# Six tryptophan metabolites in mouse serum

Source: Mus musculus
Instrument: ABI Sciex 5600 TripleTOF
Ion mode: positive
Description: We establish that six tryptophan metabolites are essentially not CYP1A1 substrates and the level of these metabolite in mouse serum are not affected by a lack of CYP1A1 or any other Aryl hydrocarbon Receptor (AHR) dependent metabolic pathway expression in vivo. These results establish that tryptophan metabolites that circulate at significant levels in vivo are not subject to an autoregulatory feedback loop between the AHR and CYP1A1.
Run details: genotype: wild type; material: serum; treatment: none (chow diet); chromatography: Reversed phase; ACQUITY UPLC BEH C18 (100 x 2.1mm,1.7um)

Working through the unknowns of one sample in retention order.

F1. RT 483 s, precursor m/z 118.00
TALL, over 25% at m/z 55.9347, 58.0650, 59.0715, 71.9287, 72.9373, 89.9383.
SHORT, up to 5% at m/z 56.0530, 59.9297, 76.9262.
Reads as inorganic or metal-containing ion.

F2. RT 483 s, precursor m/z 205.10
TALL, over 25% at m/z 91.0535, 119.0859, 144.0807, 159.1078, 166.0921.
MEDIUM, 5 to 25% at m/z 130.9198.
Unknown. The spectrum may be mixed.

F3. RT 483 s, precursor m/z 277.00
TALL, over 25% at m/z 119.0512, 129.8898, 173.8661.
Reads as inorganic or metal-containing ion. This scan alone may not settle the call.

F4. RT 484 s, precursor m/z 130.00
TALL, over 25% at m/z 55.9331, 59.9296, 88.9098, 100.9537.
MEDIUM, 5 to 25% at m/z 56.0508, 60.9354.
Reads as inorganic or metal-containing ion.

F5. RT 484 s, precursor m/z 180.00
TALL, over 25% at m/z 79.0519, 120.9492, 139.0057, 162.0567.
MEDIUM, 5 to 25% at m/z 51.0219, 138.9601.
Reads as inorganic or metal-containing ion. This scan alone may not settle the call.

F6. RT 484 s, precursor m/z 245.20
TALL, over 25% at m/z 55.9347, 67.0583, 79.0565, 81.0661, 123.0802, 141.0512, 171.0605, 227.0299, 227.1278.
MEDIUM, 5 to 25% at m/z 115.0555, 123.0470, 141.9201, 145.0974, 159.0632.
Reads as inorganic or metal-containing ion. This scan alone may not settle the call.

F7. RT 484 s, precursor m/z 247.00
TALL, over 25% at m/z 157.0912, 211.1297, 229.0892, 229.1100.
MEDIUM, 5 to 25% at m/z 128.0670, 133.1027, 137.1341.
Reads as inorganic or metal-containing ion. This scan alone may not settle the call.

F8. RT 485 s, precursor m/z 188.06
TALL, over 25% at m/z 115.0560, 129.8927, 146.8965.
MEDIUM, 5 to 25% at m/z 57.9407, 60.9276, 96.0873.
Reads as inorganic or metal-containing ion. This scan alone may not settle the call.

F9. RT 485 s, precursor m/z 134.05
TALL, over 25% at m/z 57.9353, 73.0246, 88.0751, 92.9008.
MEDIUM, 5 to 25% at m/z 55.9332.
Reads as inorganic or metal-containing ion. This scan alone may not settle the call.

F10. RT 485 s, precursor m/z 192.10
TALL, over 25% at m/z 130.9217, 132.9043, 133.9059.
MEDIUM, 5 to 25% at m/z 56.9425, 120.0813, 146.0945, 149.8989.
Reads as inorganic or metal-containing ion. This scan alone may not settle the call.

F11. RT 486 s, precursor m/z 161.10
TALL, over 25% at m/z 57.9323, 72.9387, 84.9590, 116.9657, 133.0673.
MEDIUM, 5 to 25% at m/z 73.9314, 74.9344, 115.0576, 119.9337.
Reads as inorganic or metal-containing ion. This scan alone may not settle the call.

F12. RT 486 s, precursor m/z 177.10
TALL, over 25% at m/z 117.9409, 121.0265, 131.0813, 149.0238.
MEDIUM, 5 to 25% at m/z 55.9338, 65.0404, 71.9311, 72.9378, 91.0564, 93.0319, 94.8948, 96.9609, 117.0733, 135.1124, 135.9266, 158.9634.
Reads as inorganic or metal-containing ion. This scan alone may not settle the call.

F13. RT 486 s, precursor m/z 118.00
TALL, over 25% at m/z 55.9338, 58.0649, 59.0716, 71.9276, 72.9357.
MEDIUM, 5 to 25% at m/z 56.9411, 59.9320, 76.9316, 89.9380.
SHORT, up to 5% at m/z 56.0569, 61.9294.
Reads as inorganic or metal-containing ion.

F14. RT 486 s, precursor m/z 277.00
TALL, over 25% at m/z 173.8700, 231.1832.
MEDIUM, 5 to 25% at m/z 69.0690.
Reads as inorganic or metal-containing ion. This scan alone may not settle the call.

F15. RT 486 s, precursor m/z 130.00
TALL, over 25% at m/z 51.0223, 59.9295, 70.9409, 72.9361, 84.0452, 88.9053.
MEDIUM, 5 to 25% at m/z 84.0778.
Reads as inorganic or metal-containing ion. This scan alone may not settle the call.

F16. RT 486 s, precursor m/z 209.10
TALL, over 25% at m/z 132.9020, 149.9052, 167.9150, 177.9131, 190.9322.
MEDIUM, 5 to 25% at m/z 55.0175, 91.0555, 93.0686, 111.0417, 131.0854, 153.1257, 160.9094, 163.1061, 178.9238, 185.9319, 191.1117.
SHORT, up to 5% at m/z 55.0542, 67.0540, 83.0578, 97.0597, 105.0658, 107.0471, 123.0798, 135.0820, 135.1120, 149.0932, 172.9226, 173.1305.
Reads as inorganic or metal-containing ion.

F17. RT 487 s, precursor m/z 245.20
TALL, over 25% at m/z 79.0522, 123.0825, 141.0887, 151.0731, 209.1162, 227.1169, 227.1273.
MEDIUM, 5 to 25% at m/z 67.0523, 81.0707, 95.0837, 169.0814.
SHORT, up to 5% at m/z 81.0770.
Reads as inorganic or metal-containing ion. This scan alone may not settle the call.

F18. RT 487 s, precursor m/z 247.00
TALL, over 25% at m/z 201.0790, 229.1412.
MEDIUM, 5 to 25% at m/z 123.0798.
Reads as inorganic or metal-containing ion. This scan alone may not settle the call.

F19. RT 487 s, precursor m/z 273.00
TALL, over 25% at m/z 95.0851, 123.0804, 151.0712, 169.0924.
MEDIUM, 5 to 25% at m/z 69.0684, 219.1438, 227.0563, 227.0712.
Not annotated.
